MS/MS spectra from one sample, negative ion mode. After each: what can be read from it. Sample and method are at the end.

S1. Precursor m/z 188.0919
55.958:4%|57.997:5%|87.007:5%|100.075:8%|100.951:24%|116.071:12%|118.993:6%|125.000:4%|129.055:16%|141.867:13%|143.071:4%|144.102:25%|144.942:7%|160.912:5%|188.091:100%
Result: C8H14NO4-; most likely C8H15NO4 as [M-H]-. No structure assigned. Retention 349 s. CE 30.

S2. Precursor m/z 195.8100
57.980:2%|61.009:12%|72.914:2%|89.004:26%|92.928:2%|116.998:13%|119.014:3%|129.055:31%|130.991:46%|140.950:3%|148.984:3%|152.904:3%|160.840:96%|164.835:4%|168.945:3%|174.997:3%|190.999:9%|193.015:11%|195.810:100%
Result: Likely inorganic or metal-containing ion. The spectrum may be mixed. Retention 349 s. CE 30.

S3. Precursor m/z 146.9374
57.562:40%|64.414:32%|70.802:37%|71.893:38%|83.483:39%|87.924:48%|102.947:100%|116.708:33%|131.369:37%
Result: Likely inorganic or metal-containing ion. Retention 353 s. CE 30.

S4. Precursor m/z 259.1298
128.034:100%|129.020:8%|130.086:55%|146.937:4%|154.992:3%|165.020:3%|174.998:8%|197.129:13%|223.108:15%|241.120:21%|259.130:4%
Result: Ion formula probably C11H19N2O5-. This spectrum alone may not be enough to confirm it. Retention 353 s. CE 30.
Peak formulas, by exact mass: 128.034: C5H6NO3- | 130.086: C6H12NO2- | 223.108: C11H15N2O3- | 259.130: precursor

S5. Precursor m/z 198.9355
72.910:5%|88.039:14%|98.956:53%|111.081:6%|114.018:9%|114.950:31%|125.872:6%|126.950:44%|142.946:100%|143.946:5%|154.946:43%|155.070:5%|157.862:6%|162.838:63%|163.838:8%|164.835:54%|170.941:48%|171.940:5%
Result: Likely inorganic or metal-containing ion. Retention 354 s. CE 30.

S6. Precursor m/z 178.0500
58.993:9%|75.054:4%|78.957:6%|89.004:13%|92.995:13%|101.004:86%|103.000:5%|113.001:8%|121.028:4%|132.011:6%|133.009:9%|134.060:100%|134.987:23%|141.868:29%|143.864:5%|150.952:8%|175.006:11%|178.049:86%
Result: C9H8NO3-; most likely C9H9NO3 as [M-H]-. No structure assigned. Retention 359 s. CE 30.

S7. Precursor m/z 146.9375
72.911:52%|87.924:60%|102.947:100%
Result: Likely inorganic or metal-containing ion. Retention 363 s. CE 30.

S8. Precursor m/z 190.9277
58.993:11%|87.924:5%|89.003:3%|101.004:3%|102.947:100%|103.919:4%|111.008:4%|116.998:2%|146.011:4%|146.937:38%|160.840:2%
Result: Likely inorganic or metal-containing ion. Retention 368 s. CE 30.

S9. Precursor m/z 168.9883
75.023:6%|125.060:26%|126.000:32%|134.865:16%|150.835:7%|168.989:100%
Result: Likely inorganic or metal-containing ion. A better scan would help confirm this. Retention 370 s. CE 30.

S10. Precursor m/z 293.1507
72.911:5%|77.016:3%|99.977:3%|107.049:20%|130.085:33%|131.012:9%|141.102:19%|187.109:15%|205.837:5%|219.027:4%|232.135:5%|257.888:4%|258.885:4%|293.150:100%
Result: [M-H]- of C15H22N2O4; a weak lead is H-Tyr-Leu-OH, CC(C)CC(NC(=O)C(N)Cc1ccc(O)cc1)C(=O)O or something close to it. Class: Carboxylic acids and derivatives. A better scan would help confirm this. Retention 371 s. CE 30.
Peak formulas, by exact mass: 107.049: C7H7O- | 130.085: C6H12NO2- | 141.102: C7H13N2O- | 293.150: precursor
Structure candidates for C15H22N2O4 [M-H]-, most likely first: 0.51 H-Tyr-Leu-OH, CC(C)CC(NC(=O)C(N)Cc1ccc(O)cc1)C(=O)O | 0.30 H-Tyr-Ile-OH, CCC(C)C(NC(=O)C(N)Cc1ccc(O)cc1)C(=O)O | 0.19 something else

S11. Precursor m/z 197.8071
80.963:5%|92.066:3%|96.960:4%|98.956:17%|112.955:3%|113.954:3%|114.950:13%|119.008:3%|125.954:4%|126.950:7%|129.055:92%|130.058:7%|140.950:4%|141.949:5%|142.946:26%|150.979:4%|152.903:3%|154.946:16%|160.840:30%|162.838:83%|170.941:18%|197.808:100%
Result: Likely inorganic or metal-containing ion. Retention 372 s. CE 30.

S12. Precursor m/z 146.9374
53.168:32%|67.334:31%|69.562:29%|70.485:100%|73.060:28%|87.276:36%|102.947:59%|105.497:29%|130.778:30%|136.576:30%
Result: Likely inorganic or metal-containing ion. A better scan would help confirm this. Retention 373 s. CE 30.

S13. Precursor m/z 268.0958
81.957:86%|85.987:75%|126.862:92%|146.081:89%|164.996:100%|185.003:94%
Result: Composition C10H19ClNO5-; not identified further. This ion alone may not settle the call. Much of the strong signal is not assigned to this ion. Retention 383 s. CE 30.

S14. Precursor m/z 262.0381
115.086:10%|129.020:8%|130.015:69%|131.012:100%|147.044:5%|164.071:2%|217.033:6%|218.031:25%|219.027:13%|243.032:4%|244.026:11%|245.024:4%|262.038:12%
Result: Likely metal adduct ion. Retention 387 s. CE 30.

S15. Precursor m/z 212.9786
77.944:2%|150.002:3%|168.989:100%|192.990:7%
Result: [M-H]- of C4HF7O2, probably PFBA, O=C(O)C(F)(F)C(F)(F)C(F)(F)F. Retention 388 s. CE 30.
Peak formulas, by exact mass: 168.989: C3F7-
Structure candidates for C4HF7O2 [M-H]-, most likely first: 0.71 PFBA, O=C(O)C(F)(F)C(F)(F)C(F)(F)F | 0.29 something else

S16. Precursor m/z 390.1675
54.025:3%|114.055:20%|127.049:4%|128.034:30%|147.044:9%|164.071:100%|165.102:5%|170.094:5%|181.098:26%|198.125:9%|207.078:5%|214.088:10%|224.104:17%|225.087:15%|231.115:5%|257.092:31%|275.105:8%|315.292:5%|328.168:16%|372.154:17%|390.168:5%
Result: Likely Pro-Glu-Phe, O=C(O)CCC(NC(=O)C1CCCN1)C(=O)NC(Cc1ccccc1)C(=O)O or a close isomer (C19H25N3O6, [M-H]-). Class: Carboxylic acids and derivatives. Retention 392 s. CE 30.
Peak formulas, by exact mass: 114.055: C5H8NO2- | 128.034: C5H6NO3- | 147.044: C9H7O2- | 164.071: C9H10NO2- | 165.102: C9H13N2O- | 224.104: C12H16O4-• | 225.087: C10H13N2O4- | 372.154: C19H22N3O5- | 390.168: precursor
Structure candidates for C19H25N3O6 [M-H]-, most likely first: 0.75 Pro-Glu-Phe, O=C(O)CCC(NC(=O)C1CCCN1)C(=O)NC(Cc1ccccc1)C(=O)O | 0.25 something else

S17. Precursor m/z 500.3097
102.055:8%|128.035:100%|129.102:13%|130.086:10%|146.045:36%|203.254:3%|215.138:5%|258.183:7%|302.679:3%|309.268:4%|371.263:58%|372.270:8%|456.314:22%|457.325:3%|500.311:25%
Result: C23H42N5O7-; most likely C23H43N5O7 as [M-H]-. No structure assigned. Retention 392 s. CE 30.
Peak formulas, by exact mass: 102.055: C4H8NO2- | 128.035: C5H6NO3- | 129.102: C6H13N2O- | 130.086: C6H12NO2- | 146.045: C5H8NO4- | 215.138: C10H19N2O3- | 371.263: C18H35N4O4- | 456.314: C22H42N5O5- | 500.311: precursor

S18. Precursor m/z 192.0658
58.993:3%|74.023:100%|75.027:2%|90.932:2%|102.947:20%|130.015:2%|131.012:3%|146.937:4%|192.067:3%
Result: C10H10NO3-; most likely C10H11NO3 as [M-H]-. No structure assigned. Retention 398 s. CE 30.
Peak formulas, by exact mass: 74.023: C2H4NO2-
Structure candidates for C10H11NO3 [M-H]-, most likely first: 0.23 Phenylacetylglycine, O=C(O)CNC(=O)Cc1ccccc1 | 0.77 something else

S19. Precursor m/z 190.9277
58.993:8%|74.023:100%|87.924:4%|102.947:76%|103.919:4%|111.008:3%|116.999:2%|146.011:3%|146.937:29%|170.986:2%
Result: Likely inorganic or metal-containing ion. A better scan would help confirm this. Retention 400 s. CE 30.

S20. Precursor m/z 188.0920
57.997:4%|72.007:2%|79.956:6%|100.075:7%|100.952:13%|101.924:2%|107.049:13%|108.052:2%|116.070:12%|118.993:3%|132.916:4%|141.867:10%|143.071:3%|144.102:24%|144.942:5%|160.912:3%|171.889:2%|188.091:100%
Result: C8H14NO4-; most likely C8H15NO4 as [M-H]-. No structure assigned. Retention 402 s. CE 30.
Peak formulas, by exact mass: 100.075: C5H10NO- | 107.049: C7H7O- | 116.070: C5H10NO2- | 143.071: C7H11O3- | 144.102: C7H14NO2- | 188.091: precursor

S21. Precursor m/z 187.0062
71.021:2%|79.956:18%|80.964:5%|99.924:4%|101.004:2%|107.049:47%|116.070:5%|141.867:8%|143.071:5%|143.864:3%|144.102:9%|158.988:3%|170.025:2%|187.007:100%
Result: [M-H]- of C7H8O4S; best candidate, uncertain: p-Cresol sulfate, Cc1ccc(OS(=O)(=O)O)cc1. A better scan would help confirm this. Retention 402 s. CE 30.
Peak formulas, by exact mass: 80.964: HO3S- | 107.049: C7H7O- | 187.007: precursor
Structure candidates for C7H8O4S [M-H]-, most likely first: 0.51 p-Cresol sulfate, Cc1ccc(OS(=O)(=O)O)cc1 | 0.03 o-cresol sulfate, Cc1ccccc1OS(=O)(=O)O | 0.46 something else

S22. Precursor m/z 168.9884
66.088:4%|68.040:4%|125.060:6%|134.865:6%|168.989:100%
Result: Likely inorganic or metal-containing ion. A better scan would help confirm this. Retention 402 s. CE 30.

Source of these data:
Species: Homo sapiens
MS platform: Agilent 6545 QTOF
Study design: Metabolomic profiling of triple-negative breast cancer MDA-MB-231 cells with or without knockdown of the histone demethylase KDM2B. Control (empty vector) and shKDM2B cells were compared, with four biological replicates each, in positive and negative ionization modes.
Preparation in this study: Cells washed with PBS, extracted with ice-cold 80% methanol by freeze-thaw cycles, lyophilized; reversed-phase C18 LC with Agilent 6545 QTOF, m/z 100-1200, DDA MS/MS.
Extract: 80% methanol
Material: breast cancer cells
Strain: MDA-MB-231
Genotype: control (empty vector)
Dataset: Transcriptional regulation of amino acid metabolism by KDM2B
